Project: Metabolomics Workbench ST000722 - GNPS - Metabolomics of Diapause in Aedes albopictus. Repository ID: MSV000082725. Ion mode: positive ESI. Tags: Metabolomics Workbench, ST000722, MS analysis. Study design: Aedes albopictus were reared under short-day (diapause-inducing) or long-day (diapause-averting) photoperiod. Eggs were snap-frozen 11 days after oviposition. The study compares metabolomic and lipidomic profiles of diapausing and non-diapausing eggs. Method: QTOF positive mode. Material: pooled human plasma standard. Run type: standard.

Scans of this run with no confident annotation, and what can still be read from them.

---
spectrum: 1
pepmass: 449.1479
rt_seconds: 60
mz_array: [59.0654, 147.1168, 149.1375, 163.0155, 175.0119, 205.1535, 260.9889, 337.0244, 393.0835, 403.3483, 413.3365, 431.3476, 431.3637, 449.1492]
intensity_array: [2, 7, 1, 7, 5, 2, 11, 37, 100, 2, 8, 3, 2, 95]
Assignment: Precursor loses C4H8 to 393.0835. By mass alone: 147.1168 C11H15+.

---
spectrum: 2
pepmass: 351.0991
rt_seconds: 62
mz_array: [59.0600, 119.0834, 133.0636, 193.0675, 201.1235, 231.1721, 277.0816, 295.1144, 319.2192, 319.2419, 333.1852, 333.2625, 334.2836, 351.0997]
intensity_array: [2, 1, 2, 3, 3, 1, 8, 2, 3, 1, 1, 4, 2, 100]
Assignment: Tentative composition C19H20KO4+. Another ion of the same compound would help confirm this.

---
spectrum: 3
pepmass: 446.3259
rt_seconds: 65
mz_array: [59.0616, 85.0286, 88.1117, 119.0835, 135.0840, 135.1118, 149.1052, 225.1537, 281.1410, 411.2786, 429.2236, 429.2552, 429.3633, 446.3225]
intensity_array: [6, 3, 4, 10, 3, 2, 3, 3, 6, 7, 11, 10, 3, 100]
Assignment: By mass alone: 135.1118 C5H15N2O2+, 88.1117 C5H14N+, 85.0286 C4H5O2+.

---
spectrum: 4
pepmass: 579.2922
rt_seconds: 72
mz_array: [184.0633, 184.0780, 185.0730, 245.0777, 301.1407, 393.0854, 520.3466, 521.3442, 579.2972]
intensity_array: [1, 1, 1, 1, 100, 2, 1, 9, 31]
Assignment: Tentative composition C32H44NaO8+. Another ion of the same compound would help confirm this.
Peak assignments: 301.1407: C16H22NaO4+ | 579.2972: precursor

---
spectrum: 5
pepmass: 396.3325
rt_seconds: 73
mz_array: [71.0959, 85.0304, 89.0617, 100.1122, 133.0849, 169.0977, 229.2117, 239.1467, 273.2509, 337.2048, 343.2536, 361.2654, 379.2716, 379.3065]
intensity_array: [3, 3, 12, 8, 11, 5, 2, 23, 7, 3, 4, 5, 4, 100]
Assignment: Precursor loses NH3 to 379.3065. By mass alone: 100.1122 C6H14N+.

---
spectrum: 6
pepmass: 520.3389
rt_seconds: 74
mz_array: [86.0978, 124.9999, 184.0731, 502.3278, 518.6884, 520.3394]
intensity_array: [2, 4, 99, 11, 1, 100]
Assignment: C26H51NO7P+; most likely C26H50NO7P as [M+H]+. No structure assigned. Likely class: Glycerophospholipids.
Peak assignments: 124.9999: C2H6O4P+ | 184.0731: C5H15NO4P+ | 502.3278: C26H49NO6P+ loss of H2O | 520.3394: precursor

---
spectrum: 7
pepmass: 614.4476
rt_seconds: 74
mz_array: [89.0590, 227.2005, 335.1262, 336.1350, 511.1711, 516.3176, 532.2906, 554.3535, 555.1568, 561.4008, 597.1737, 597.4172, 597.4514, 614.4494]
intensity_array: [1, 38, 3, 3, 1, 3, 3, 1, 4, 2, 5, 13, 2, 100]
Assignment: [M+NH4]+ of C30H60O11; a weak lead is CCCCCCCCCCCC(=O)OCCOCCOCCOCCOCCOCCOCCOCCOCCO or something close to it. Likely class: Fatty Acyls.
Peak assignments: 227.2005: C14H27O2+ | 561.4008: C30H57O9+ loss of 2 H2O + NH3 | 597.4172: C30H61O11+ loss of NH3 | 614.4494: precursor
Structure candidates for C30H60O11 [M+NH4]+, most likely first: CCCCCCCCCCCC(=O)OCCOCCOCCOCCOCCOCCOCCOCCOCCO (0.68) | none of these (0.32)

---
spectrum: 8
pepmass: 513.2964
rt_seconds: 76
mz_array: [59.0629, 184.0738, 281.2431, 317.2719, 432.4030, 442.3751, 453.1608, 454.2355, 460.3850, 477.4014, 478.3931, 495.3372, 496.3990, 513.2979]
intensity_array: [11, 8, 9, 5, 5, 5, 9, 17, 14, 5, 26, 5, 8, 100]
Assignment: Not annotated.

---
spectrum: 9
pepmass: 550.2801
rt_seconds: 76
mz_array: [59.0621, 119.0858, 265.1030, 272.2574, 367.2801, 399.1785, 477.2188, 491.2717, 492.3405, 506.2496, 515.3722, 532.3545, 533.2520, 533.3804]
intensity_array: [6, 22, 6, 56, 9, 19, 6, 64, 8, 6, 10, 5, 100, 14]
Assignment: Candidate ion formulas, none certain: C27H45NNaO7S+ (64% of fragment height). Precursor loses NH3 to 533.2520. By mass alone: 119.0858 C9H11+.

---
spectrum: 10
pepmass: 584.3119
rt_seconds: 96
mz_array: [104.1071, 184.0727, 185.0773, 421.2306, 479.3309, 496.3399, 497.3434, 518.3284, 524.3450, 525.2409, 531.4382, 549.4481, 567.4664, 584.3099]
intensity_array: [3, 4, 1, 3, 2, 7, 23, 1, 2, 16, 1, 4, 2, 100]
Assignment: Composition C28H52KNO7P+; not identified further. Another ion of the same compound would help confirm this.

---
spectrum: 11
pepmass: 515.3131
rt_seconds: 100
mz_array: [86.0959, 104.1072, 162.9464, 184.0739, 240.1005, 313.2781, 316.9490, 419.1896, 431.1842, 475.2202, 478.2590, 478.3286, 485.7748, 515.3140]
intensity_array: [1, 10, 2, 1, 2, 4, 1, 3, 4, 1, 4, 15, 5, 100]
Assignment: By mass alone: 104.1072 C5H14NO+, 86.0959 C5H12N+.

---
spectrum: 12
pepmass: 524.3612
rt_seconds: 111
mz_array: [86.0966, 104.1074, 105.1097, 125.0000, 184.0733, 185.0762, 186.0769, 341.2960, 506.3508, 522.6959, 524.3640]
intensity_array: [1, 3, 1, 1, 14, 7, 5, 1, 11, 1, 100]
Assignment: Composition C26H53NO7P+; not identified further. What was isolated is the M+2 isotope of that ion.

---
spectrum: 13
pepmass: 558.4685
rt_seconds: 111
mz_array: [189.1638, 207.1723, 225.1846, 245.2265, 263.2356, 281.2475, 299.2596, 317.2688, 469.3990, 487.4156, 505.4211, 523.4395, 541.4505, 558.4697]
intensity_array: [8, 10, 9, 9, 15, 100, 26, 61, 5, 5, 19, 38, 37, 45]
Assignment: Tentative composition C32H64NO6+.
Peak assignments: 189.1638: C14H21+ | 225.1846: C14H25O2+ | 245.2265: C18H29+ | 263.2356: C18H31O+ | 281.2475: C18H33O2+ | 299.2596: C21H33N+• | 317.2688: C18H37O4+ | 487.4156: C32H55O3+ loss of H9NO3 | 505.4211: C32H57O4+ loss of 2 H2O + NH3 | 558.4697: precursor

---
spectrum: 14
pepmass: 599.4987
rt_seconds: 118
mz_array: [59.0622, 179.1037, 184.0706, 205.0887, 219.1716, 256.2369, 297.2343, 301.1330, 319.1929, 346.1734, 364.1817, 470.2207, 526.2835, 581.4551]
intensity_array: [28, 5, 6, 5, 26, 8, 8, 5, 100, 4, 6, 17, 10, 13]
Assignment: Tentative composition C34H67N2O6+. Another ion of the same compound would help confirm this.

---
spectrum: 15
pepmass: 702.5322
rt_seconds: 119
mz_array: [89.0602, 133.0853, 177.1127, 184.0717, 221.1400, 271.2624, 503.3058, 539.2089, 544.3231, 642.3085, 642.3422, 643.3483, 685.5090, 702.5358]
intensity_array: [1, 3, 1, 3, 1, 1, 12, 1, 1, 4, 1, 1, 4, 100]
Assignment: Tentative composition C35H76NO12+.
Peak assignments: 89.0602: C4H9O2+ | 133.0853: C6H13O3+ | 177.1127: C8H17O4+ | 184.0717: C9H12O4+• | 271.2624: C17H35O2+ | 503.3058: C22H47O12+ loss of C13H29N | 685.5090: C35H73O12+ loss of NH3 | 702.5358: precursor
Structure candidates for C35H72O12 [M+NH4]+, most likely first: CCCCCCCCCCCCCOCCOCCOCCOCCOCCOCCOCCOCCOCCOCCOCCO (0.13) | CCCCCCCCCCCC(C)OCCOCCOCCOCCOCCOCCOCCOCCOCCOCCOCCO (in silico) (0.08) | none of these (0.79)

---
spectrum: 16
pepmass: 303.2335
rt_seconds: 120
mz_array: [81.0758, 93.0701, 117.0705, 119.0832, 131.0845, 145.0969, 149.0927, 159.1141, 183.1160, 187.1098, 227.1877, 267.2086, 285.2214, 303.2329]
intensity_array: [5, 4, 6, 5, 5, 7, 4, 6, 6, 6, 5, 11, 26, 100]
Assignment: Composition C20H31O2+; not identified further.

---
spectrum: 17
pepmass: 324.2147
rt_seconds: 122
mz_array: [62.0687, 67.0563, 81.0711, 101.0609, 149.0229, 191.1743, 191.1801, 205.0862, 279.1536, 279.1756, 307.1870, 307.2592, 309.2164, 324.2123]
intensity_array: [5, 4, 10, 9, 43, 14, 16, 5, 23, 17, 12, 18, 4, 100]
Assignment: Precursor loses NH3 to 307.1870.

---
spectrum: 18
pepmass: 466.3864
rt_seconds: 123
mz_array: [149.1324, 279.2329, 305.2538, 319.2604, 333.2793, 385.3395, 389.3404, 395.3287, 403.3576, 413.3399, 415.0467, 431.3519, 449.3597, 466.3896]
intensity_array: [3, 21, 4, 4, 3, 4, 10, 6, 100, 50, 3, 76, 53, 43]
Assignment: A weak lead: FA 28:4;O2, C28H48O4, [M+NH4]+.
Peak assignments: 279.2329: C18H31O2+ loss of C10H21NO2 | 389.3404: C26H45O2+ loss of C2H7NO2 | 395.3287: C28H43O+ loss of H9NO3 | 403.3576: C27H47O2+ loss of CH5NO2 | 413.3399: C28H45O2+ loss of 2 H2O + NH3 | 431.3519: C28H47O3+ loss of H2O + NH3 | 449.3597: C28H49O4+ loss of NH3 | 466.3896: precursor

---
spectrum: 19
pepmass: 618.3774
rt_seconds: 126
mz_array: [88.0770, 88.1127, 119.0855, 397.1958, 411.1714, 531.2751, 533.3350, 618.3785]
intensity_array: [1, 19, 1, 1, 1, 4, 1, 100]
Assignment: By mass alone: 119.0855 C9H11+, 88.1127 C5H14N+.

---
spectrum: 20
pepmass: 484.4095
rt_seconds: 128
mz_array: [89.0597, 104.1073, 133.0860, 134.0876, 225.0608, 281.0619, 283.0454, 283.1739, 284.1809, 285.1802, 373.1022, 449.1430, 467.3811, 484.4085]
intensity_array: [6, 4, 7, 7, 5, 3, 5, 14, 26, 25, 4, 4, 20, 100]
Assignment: Precursor loses NH3 to 467.3811. By mass alone: 133.0860 C6H13O3+, 104.1073 C5H14NO+, 89.0597 C4H9O2+.

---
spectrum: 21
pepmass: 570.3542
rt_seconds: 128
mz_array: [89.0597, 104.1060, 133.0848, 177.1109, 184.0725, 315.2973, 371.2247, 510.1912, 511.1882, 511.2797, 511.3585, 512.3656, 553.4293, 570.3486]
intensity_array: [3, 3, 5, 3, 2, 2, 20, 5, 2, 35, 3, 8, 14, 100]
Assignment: C28H54NNaO7P+; most likely C28H54NO7P as [M+Na]+. No structure assigned.

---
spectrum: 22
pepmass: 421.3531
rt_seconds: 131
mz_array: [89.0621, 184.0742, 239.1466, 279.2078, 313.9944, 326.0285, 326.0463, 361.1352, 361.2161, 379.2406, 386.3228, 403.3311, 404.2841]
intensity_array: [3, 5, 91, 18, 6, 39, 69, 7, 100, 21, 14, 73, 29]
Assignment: Tentative composition C23H49O6+. A better scan would help confirm this.

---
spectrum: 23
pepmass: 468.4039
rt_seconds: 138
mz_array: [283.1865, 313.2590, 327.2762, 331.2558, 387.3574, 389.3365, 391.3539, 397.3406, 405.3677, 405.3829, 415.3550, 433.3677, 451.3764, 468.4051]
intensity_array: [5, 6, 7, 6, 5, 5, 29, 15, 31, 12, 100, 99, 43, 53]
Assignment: Candidate ion formulas, none certain: C28H54NO4+ (51% of fragment height). If C28H54NO4+: fragments: 451.3764 C28H51O4+, 433.3677 C28H49O3+, 415.3550 C28H47O2+, 391.3539 C26H47O2+. Precursor loses NH3 to 451.3764, H2O + NH3 to 433.3677.

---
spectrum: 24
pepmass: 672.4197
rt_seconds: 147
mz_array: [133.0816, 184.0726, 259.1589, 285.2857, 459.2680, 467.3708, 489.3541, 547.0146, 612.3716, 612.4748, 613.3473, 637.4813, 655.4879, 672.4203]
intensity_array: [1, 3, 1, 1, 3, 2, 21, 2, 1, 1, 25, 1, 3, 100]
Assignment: Tentative composition C33H64NNaO9P+.
Peak assignments: 459.2680: C20H44O9P+ | 613.3473: C30H55NaO9P+ loss of C3H9N | 672.4203: precursor

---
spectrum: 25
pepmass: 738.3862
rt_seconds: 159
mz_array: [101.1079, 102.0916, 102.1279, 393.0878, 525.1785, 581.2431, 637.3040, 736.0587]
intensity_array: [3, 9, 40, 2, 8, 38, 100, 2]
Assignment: By mass alone: 102.1279 C6H16N+, 102.0916 C5H12NO+.

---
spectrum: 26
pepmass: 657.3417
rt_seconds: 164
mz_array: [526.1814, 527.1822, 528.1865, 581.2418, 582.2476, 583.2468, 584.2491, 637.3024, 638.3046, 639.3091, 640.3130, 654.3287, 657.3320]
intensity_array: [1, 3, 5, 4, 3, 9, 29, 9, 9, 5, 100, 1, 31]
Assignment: Candidate ion formulas, none certain: C32H53N2O10S+ (72% of fragment height). Precursor loses NH3 to 640.3130.

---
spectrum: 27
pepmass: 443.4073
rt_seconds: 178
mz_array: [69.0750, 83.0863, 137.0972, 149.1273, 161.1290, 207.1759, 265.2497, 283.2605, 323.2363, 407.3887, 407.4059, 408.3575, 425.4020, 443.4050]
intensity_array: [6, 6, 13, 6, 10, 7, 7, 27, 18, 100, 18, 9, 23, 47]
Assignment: Candidate ion formulas, none certain: C27H55O4+ (30% of fragment height). By mass alone: 149.1273 C6H17N2O2+, 83.0863 C6H11+.

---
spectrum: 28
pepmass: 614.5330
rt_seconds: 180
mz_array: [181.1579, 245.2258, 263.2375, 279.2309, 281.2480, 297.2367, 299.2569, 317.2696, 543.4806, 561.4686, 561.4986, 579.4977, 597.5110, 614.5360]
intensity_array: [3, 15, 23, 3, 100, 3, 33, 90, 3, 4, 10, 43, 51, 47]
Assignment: C36H72NO6+; most likely C36H68O6 as [M+NH4]+. No structure assigned.
Peak assignments: 245.2258: C18H29+ | 263.2375: C18H31O+ | 281.2480: C18H33O2+ | 299.2569: C18H35O3+ | 317.2696: C18H37O4+ | 579.4977: C36H67O5+ loss of H2O + NH3 | 597.5110: C36H69O6+ loss of NH3 | 614.5360: precursor

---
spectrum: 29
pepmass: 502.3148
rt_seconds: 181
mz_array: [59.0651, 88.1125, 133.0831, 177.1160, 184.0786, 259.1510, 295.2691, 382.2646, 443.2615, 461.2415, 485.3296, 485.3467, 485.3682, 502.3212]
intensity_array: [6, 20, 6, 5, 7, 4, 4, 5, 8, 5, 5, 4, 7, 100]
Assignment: By mass alone: 88.1125 C5H14N+.
